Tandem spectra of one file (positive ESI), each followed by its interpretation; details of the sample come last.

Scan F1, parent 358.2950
strong (>30%): 55.055 [C4H7+] 67.055 [C5H7+] 69.071 [C5H9+] 79.055 [C6H7+] 81.071 [C6H9+] 83.086 [C6H11+] 91.055 [C7H7+] 93.070 [C7H9+] 95.086 [C7H11+] 105.070 [C8H9+] 107.086 [C8H11+] 109.102 [C8H13+] 121.102 [C9H13+] 133.102 [C10H13+] 135.117 [C10H15+] 147.117 [C11H15+] 159.117 [C12H15+] 161.133 [C12H17+] 340.155 341.248
medium (5-30%): 68.058 82.074 96.089 119.086 [C9H11+] 122.105 123.081 [C8H11O+] 173.133 [C13H17+] 276.205
Call: Best ion formula, uncertain: C20H40NO4+. Class: Fatty Acyls. A better scan would help confirm this. (p = 0.87). Retention time: 336 s.

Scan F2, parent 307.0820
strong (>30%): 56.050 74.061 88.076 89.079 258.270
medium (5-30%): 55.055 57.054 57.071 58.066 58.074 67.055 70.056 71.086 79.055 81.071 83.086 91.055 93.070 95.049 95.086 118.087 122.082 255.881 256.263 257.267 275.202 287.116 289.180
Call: Best ion formula, uncertain: C16H11N4O3+. This spectrum alone may not be enough to confirm it. Retention time: 337 s.

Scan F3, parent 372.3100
strong (>30%): 67.055 [C5H7+] 79.055 [C6H7+] 81.071 [C6H9+] 91.055 [C7H7+] 93.071 [C7H9+] 95.086 [C7H11+] 114.067 137.046 355.263
medium (5-30%): 55.019 [C3H3O+] 55.055 [C4H7+] 57.071 [C4H9+] 70.930 82.055 83.086 [C6H11+] 105.070 [C8H9+] 107.086 [C8H11+] 117.069 [C9H9+] 133.101 [C10H13+] 162.154 184.074 352.174 354.208
Call: The ion is C21H42NO4+. A better scan would help confirm this. (p = 0.92). Retention time: 339 s.

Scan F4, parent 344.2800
strong (>30%): 55.019 [C3H3O+] 67.055 [C5H7+] 79.055 [C6H7+] 81.071 [C6H9+] 91.055 [C7H7+] 93.070 [C7H9+] 95.086 [C7H11+] 107.086 [C8H11+] 119.086 [C9H11+] 125.096 [C8H13O+] 151.112 [C10H15O+] 153.091 [C9H13O2+]
medium (5-30%): 55.055 [C4H7+] 69.071 [C5H9+] 71.086 [C5H11+] 85.102 [C6H13+] 101.024 [C4H5O3+] 105.070 [C8H9+] 109.102 [C8H13+] 111.045 [C6H7O2+] 113.097 [C7H13O+] 121.101 [C9H13+] 131.086 [C10H11+] 133.101 [C10H13+] 135.081 [C9H11O+] 181.086 [C10H13O3+] 273.186 291.196
Call: Best ion formula, uncertain: C19H38NO4+. (p = 0.84). Retention time: 338 s.

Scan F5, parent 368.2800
strong (>30%): 69.893 81.070 [C6H9+] 180.102 [C10H14NO2+] 305.089 308.259 [C19H34NO2+] 345.095 350.234
medium (5-30%): 56.966 59.050 [C3H7O+] 67.055 [C5H7+] 86.097 [C5H12N+] 91.055 [C7H7+] 93.070 [C7H9+] 95.050 [C6H7O+] 95.086 [C7H11+] 101.060 [C5H9O2+] 107.085 [C8H11+] 121.102 [C9H13+] 131.000 152.070 [C8H10NO2+] 184.073 189.006 216.233 [C13H30NO+] 273.063 280.154 327.078 329.924 342.384
Call: Best ion formula, uncertain: C21H38NO4+. (p = 0.64). Retention time: 336 s.

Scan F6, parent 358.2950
strong (>30%): 55.055 [C4H7+] 67.055 [C5H7+] 81.071 [C6H9+] 93.070 [C7H9+] 95.086 [C7H11+] 105.070 [C8H9+] 121.102 [C9H13+] 135.117 [C10H15+]
medium (5-30%): 69.071 [C5H9+] 75.928 79.055 [C6H7+] 82.074 86.097 [C5H12N+] 91.055 [C7H7+] 96.089 107.086 [C8H11+] 109.101 [C8H13+] 119.086 [C9H11+] 133.102 [C10H13+] 136.120 159.117 [C12H15+] 161.134 [C12H17+] 162.136 184.074 202.167 276.207 335.117 341.246
Call: Best ion formula, uncertain: C20H40NO4+. A better scan would help confirm this. (p = 0.75). Retention time: 338 s.

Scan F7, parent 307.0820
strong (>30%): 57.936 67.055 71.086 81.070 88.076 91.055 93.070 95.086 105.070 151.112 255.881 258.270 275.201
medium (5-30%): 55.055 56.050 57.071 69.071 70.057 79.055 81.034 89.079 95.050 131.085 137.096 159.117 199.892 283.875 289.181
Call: Best ion formula, uncertain: C15H15O7+. This spectrum alone may not be enough to confirm it. Retention time: 339 s.

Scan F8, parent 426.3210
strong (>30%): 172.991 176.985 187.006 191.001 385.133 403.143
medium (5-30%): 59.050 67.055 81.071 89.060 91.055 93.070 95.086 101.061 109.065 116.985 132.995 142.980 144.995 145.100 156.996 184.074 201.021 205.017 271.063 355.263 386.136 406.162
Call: The ion is C24H44NO5+. A better scan would help confirm this. Some main peaks are unassigned, so the spectrum may be mixed. Retention time: 339 s.

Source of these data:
Organism or sample type: Papio
Instrument: Q Exactive
Preparation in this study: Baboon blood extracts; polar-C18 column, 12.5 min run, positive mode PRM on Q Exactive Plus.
Sample: material: blood; method: polar-C18, positive PRM, Q Exactive Plus
Data set: Massive UTEP BB Pos PRM 04192019
